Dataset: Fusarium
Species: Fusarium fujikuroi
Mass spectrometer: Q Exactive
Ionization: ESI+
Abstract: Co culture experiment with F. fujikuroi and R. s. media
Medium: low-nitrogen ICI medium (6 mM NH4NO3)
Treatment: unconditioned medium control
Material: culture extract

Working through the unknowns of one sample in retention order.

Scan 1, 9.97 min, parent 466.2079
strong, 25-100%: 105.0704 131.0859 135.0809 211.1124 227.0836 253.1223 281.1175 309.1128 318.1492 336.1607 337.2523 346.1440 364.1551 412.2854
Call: Formula candidates: C24H33KN3O4+ (95% of fragment height). Top candidate: [M+K]+ of C24H33N3O4. Assuming C24H33KN3O4+: assigned ions: 346.1440 C17H25KNO4+, 336.1607 C21H22NO3+, 309.1128 C19H17O4+, 211.1124 C15H15O+, 135.0809 C9H11O+, 131.0859 C10H11+, 105.0704 C8H9+. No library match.

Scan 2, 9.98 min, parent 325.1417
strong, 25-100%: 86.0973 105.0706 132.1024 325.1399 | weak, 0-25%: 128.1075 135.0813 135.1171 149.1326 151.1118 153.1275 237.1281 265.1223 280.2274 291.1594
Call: Small ions: 149.1326 C11H17+, 135.1171 C10H15+, 135.0813 C9H11O+, 105.0706 C8H9+, 86.0973 C5H12N+. Often a marker: 86.0973 (leucine or isoleucine immonium); isomers are possible. No formula scored well. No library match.

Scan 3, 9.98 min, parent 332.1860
strong, 25-100%: 101.0605 [C5H9O2+] 105.0704 [C8H9+] 187.1486 [C14H19+] 209.1331 [C16H17+] 211.1486 [C16H19+] 213.1278 [C15H17O+] 215.1435 [C15H19O+] 237.1275 [C17H17O+] 241.1223 [C16H17O2+] 255.1378 [C17H19O2+] 273.1487 [C17H21O3+] 283.1328 [C18H19O3+] | weak, 0-25%: 115.0759 [C6H11O2+] 227.1432 [C16H19O+]
Call: Best ion formula, uncertain: C19H26NO4+.

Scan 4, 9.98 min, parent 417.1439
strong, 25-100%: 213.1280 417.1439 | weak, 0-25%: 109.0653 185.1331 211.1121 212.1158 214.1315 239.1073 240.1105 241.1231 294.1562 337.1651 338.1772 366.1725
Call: Small ions: 109.0653 C7H9O+. No formula scored well. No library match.

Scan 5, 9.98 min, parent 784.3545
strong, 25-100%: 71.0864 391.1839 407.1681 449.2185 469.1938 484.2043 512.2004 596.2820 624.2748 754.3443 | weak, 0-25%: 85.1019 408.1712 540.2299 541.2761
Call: Precursor loses CH2O to 754.3443. Small ions: 85.1019 C6H13+, 71.0864 C5H11+. No formula scored well. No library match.

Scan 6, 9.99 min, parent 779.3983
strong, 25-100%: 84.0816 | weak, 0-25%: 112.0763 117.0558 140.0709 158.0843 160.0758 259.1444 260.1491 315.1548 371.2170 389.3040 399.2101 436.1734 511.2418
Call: Small ions: 117.0558 C5H9O3+, 112.0763 C6H10NO+, 84.0816 C5H10N+. Often a marker: 84.0816 (lysine or pipecolate immonium); isomers are possible. No formula scored well. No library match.

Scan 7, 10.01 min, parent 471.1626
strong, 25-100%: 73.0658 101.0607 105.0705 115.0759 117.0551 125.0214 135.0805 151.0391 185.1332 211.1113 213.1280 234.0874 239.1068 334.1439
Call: Small ions: 117.0551 C5H9O3+, 115.0759 C6H11O2+, 105.0705 C8H9+, 101.0607 C5H9O2+, 73.0658 C4H9O+. No formula scored well. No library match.

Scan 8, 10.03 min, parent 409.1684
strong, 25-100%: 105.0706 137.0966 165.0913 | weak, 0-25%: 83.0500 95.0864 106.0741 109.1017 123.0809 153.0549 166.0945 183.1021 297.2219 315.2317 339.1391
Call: Small ions: 109.1017 C8H13+, 105.0706 C8H9+, 83.0500 C5H7O+. No formula scored well. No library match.

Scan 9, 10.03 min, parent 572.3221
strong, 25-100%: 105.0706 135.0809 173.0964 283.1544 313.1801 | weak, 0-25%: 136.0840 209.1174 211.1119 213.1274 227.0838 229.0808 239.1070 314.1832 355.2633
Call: Small ions: 105.0706 C8H9+. No formula scored well. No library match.

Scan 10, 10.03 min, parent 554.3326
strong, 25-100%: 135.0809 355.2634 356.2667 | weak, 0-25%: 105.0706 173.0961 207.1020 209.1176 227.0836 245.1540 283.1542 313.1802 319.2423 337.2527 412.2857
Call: Small ions: 105.0706 C8H9+. No formula scored well. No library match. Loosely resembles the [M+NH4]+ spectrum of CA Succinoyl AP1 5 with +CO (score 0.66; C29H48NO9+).

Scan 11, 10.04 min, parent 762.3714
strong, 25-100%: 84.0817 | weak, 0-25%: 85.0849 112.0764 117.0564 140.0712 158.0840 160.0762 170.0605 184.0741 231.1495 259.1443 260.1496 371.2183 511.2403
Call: Small ions: 112.0764 C6H10NO+, 84.0817 C5H10N+. Often a marker: 84.0817 (lysine or pipecolate immonium); isomers are possible. No formula scored well. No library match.

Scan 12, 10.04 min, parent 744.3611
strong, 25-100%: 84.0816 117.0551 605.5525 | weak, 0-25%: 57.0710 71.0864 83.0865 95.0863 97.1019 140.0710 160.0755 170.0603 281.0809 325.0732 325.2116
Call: Small ions: 117.0551 C5H9O3+, 97.1019 C7H13+, 95.0863 C7H11+, 84.0816 C5H10N+, 83.0865 C6H11+, 71.0864 C5H11+, 57.0710 C4H9+. Often a marker: 84.0816 (lysine or pipecolate immonium); isomers are possible. No formula scored well. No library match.

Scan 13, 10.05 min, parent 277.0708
strong, 25-100%: 105.0706 [C8H9+] 259.0603 [C14H11O5+] 277.0709 [C14H13O6+ precursor] | weak, 0-25%: 86.0972 106.0739 128.1074 171.1379 199.1117 203.1071 217.1225 219.1746 235.1695 260.0637 261.1842
Call: Ion C14H13O6+, likely [M+H]+ of C14H12O6; structure open.

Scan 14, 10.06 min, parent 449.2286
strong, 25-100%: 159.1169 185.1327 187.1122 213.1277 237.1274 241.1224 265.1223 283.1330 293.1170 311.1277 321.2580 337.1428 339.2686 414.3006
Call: Small ions: 159.1169 C12H15+. No formula scored well. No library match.

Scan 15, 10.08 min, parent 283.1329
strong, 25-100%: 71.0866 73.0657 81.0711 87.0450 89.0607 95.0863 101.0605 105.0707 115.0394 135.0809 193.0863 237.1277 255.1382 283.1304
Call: Precursor loses CO to 255.1382, CH2O2 to 237.1277. Small ions: 115.0394 C5H7O3+, 105.0707 C8H9+, 101.0605 C5H9O2+, 95.0863 C7H11+, 89.0607 C4H9O2+, 87.0450 C4H7O2+, 81.0711 C6H9+, 73.0657 C4H9O+, 71.0866 C5H11+. Often a marker: 89.0607 (polyethylene glycol unit); isomers are possible. No formula scored well. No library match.

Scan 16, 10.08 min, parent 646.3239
strong, 25-100%: 84.0816 [C5H10N+] | weak, 0-25%: 59.0502 [C3H7O+] 85.0850 112.0762 [C6H10NO+] 140.0709 [C7H10NO2+] 144.1022 [C7H14NO2+] 158.0832 160.0759 [C10H10NO+] 255.1698 259.1444 [C15H19N2O2+] 283.1651 [C14H23N2O4+] 302.3052 337.2529 [C24H33O+] 412.2845
Call: Ion C35H44N5O7+, likely [M+H]+ of C35H43N5O7; structure open. Class: Carboxylic acids and derivatives.
Ranked candidates for C35H43N5O7 [M+H]+: apicidin F, COn1cc(CC2N=C(O)C(CCCCCC(=O)O)N=C(O)C3CCCCN3C(=O)C(Cc3ccccc3)N=C2O)c2ccccc21: 0.14; none of these: 0.86

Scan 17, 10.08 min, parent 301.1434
strong, 25-100%: 105.0705 [C8H9+] 109.0290 [C6H5O2+] 139.0758 [C8H11O2+] 181.0863 [C10H13O3+] 253.1952 266.2843 284.2950 299.2010 | weak, 0-25%: 81.0708 [C6H9+] 83.0500 [C5H7O+] 95.0863 [C7H11+] 107.0861 [C8H11+] 225.1640 254.1984
Call: Best ion formula, uncertain: C18H21O4+.

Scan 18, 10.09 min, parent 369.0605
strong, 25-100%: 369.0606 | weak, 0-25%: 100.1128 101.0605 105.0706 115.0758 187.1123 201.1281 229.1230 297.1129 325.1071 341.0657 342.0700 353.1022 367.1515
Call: Precursor loses CO to 341.0657. Small ions: 105.0706 C8H9+, 101.0605 C5H9O2+, 100.1128 C6H14N+. No formula scored well. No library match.

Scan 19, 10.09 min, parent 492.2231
strong, 25-100%: 55.0190 [C3H3O+] 90.0923 [C4H12NO+] 105.0706 [C8H9+] 121.0653 [C8H9O+] 213.1277 [C15H17O+] 237.1271 [C17H17O+] 253.1219 [C17H17O2+] 265.1227 [C18H17O2+] 281.1172 [C18H17O3+] 283.1335 [C18H19O3+] 293.1174 311.1286 [C19H19O4+] 319.1316 339.2682
Call: Best ion formula, uncertain: C25H34NO9+. Another ion of the same compound would help confirm this.

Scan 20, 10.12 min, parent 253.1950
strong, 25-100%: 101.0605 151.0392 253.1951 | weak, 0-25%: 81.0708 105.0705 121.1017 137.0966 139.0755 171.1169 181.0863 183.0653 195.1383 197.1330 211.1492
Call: The ion is C19H25+. This scan alone may not settle the call.

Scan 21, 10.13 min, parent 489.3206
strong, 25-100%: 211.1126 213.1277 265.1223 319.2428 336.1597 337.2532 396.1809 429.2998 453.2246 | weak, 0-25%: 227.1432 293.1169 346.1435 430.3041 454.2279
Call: Best ion formula, uncertain: C29H45O6+.

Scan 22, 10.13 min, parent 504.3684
strong, 25-100%: 504.3686 [C30H50NO5+ precursor] | weak, 0-25%: 100.1128 [C6H14N+] 115.0759 [C6H11O2+] 135.0809 [C9H11O+] 209.1173 [C12H17O3+] 213.1277 [C15H17O+] 241.1222 [C16H17O2+] 319.0872 321.2581 339.2685 [C24H35O+] 340.2714 396.2900 [C23H40O5+•] 414.3016 [C26H40NO3+] 468.3472 [C30H46NO3+]
Call: Best ion formula, uncertain: C30H50NO5+.

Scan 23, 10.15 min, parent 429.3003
strong, 25-100%: 335.2373 [C24H31O+] 353.2476 [C24H33O2+] | weak, 0-25%: 105.0706 [C8H9+] 115.0758 [C6H11O2+] 225.1279 [C16H17O+] 229.1590 [C16H21O+] 243.1385 [C16H19O2+] 311.2014 [C21H27O2+] 317.2268 [C24H29+] 325.2530 [C23H33O+] 337.2530 [C24H33O+] 339.1478 339.2685 [C24H35O+] 371.2582 [C24H35O3+]
Call: Best ion formula, uncertain: C27H41O4+.

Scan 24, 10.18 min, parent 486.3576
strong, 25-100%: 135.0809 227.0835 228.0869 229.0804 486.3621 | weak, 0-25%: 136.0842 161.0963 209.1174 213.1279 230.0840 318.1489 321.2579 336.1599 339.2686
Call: Best ion formula, uncertain: C30H48NO4+. Another ion of the same compound would help confirm this.

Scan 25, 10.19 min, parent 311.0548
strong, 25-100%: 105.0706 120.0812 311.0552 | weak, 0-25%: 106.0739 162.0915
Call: Small ions: 120.0812 C8H10N+, 105.0706 C8H9+. Often a marker: 120.0812 (phenylalanine immonium); isomers are possible. No formula scored well. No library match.

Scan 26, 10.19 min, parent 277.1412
strong, 25-100%: 105.0706 [C8H9+] 135.0809 [C9H11O+] 277.1412 [C14H22NaO4+ precursor] | weak, 0-25%: 71.0865 [C5H11+] 81.0709 [C6H9+] 95.0864 [C7H11+] 107.0863 [C8H11+] 121.1016 [C9H13+] 149.0236 163.0755 [C10H11O2+] 191.0706 219.1745 231.0991 [C12H16NaO3+] 261.1852
Call: Best ion formula, uncertain: C14H22NaO4+.

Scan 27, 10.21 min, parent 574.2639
strong, 25-100%: 73.0659 [C4H9O+] 100.1129 [C6H14N+] 101.0605 [C5H9O2+] 143.0701 [C7H11O3+] 151.0392 [C8H7O3+] 170.0449 [C7H8NO4+] 211.1124 [C15H15O+] 213.1278 [C15H17O+] 239.1065 [C16H15O2+] 288.1384 [C20H18NO+] 293.1531 [C20H21O2+] 318.1487 [C21H20NO2+] 336.1599 [C21H22NO3+] 487.3029
Call: Ion C30H40NO10+, likely [M+H]+ of C30H39NO10; structure open.

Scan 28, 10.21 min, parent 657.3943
strong, 25-100%: 657.3945 [C32H54N6NaO7+ precursor] | weak, 0-25%: 134.0969 [C9H12N+] 218.1542 [C14H20NO+] 246.1490 [C15H20NO2+] 528.3520 [C27H47N5NaO4+] 585.3746 586.3780 613.3692 629.3967
Call: Ion C32H54N6NaO7+, likely [M+Na]+ of C32H54N6O7; structure open. Another ion of the same compound would help confirm this.

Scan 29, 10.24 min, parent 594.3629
strong, 25-100%: 117.0551 [C5H9O3+] 162.0763 [C6H12NO4+] 267.1356 319.2424 [C24H31+] 337.2525 [C24H33O+] 436.1729 [C22H28O9+•] 498.3203 | weak, 0-25%: 204.1234 [C9H18NO4+] 209.1326 [C16H17+] 227.0835 227.1430 [C16H19O+] 338.2563 394.2729 [C23H38O5+•] 418.1643
Call: Best ion formula, uncertain: C32H52NO9+. Class: Steroids and steroid derivatives.
